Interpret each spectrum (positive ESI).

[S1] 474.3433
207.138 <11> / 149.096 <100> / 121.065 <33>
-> Small ions: 149.096 C10H13O+, 121.065 C8H9O+. Tentative formulas, best first: C25H48NO7+ (97% of fragment height). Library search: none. Retention 5.9 min.

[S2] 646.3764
611.341 <23> = C32H51O11+ loss of H2O + NH3 / 441.247 <39> = C23H37O8+ / 413.216 <40> = C21H33O8+ / 227.127 <100> = C12H19O4+ / 217.143 <22> = C11H21O4+ / 189.112 <43> = C9H17O4+ / 153.091 <37> = C9H13O2+ / 141.091 <20> = C8H13O2+ / 125.096 <69> / 123.080 <77> = C8H11O+ / 107.085 <19> = C8H11+ / 97.101 <43> = C7H13+ / 95.085 <25> = C7H11+ / 81.070 <24> = C6H9+
-> Likely formula C32H52O12 ([M+NH4]+, ion C32H56NO12+). Confidence 0.80. Retention 5.9 min.

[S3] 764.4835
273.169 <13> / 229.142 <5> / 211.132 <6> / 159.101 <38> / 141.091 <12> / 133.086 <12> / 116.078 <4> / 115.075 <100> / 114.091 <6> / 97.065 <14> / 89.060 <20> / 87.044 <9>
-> Small ions: 159.101 C8H15O3+, 141.091 C8H13O2+, 133.086 C6H13O3+, 115.075 C6H11O2+, 114.091 C6H12NO+, 97.065 C6H9O+, 89.060 C4H9O2+, 87.044 C4H7O2+. No formula scored well. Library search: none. Retention 5.9 min.

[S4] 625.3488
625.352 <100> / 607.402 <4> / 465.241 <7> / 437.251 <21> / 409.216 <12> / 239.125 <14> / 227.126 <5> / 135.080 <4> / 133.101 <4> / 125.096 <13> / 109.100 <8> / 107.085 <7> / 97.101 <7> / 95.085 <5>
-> Small ions: 133.101 C10H13+, 109.100 C8H13+, 107.085 C8H11+, 97.101 C7H13+, 95.085 C7H11+. No formula scored well. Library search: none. Retention 5.9 min.

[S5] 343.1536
315.216 <100> / 297.206 <49> / 251.200 <58> / 233.189 <40> / 205.194 <37> / 139.111 <37> = C9H15O+ / 135.116 <38> = C10H15+ / 121.101 <79> = C9H13+ / 113.096 <40> = C7H13O+ / 109.101 <48> = C8H13+ / 107.085 <37> = C8H11+ / 95.085 <100> = C7H11+ / 93.070 <35> = C7H9+ / 81.070 <49> = C6H9+
-> Tentative composition C20H23O5+. This scan alone may not settle the call. Confidence 0.86. Retention 6.0 min.

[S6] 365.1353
365.135 <100> = C20H22NaO5+ precursor / 347.257 <11> / 319.263 <4> / 319.191 <4> / 273.187 <4> / 237.184 <4> / 179.106 <4> = C11H15O2+ / 135.117 <4> = C10H15+ / 131.086 <3> = C10H11+ / 119.085 <5> = C9H11+ / 109.101 <5> = C8H13+ / 95.085 <7> = C7H11+ / 93.070 <5> = C7H9+ / 81.070 <4> = C6H9+
-> Tentative composition C20H22NaO5+. Confidence 0.54. Retention 6.0 min.

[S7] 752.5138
752.524 <12> / 735.483 <5> / 277.216 <34> = C18H29O2+ / 233.190 <31> = C16H25O+ / 177.112 <13> = C8H17O4+ / 165.091 <10> = C10H13O2+ / 149.096 <8> = C10H13O+ / 147.080 <17> = C10H11O+ / 133.086 <45> = C6H13O3+ / 131.070 <6> = C6H11O3+ / 121.065 <20> = C8H9O+ / 93.070 <5> = C7H9+ / 89.060 <100> = C4H9O2+ / 87.044 <25> = C4H7O2+
-> [M+NH4]+ of C38H70O13; best candidate, uncertain: CC(C)(C)CC(C)(C)c1ccc(OCCOCCOCCOCCOCCOCCOCCOCCOCCOCCOCCOCCO)cc1. Likely class: Benzene and substituted derivatives. Confidence 0.59. Retention 6.0 min.
Chance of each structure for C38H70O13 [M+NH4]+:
CC(C)(C)CC(C)(C)c1ccc(OCCOCCOCCOCCOCCOCCOCCOCCOCCOCCOCCOCCO)cc1 0.59
CCCCCCCCc1ccc(OCCOCCOCCOCCOCCOCCOCCOCCOCCOCCOCCOCCO)cc1 0.08
something else 0.33

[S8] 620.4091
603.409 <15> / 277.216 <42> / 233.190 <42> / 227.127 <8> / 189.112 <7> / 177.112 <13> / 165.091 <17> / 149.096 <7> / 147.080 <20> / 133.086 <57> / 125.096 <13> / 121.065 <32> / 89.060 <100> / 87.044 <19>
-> Small ions: 149.096 C10H13O+, 133.086 C6H13O3+, 121.065 C8H9O+, 89.060 C4H9O2+, 87.044 C4H7O2+. No formula scored well. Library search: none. Retention 6.0 min.

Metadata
Study organism: Homo sapiens
Mass spectrometer: Q Exactive
Preparation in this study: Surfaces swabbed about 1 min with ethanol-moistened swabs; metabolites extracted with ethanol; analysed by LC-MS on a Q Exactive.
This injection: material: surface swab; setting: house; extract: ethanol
Title: Homechem LCMS data
Keywords: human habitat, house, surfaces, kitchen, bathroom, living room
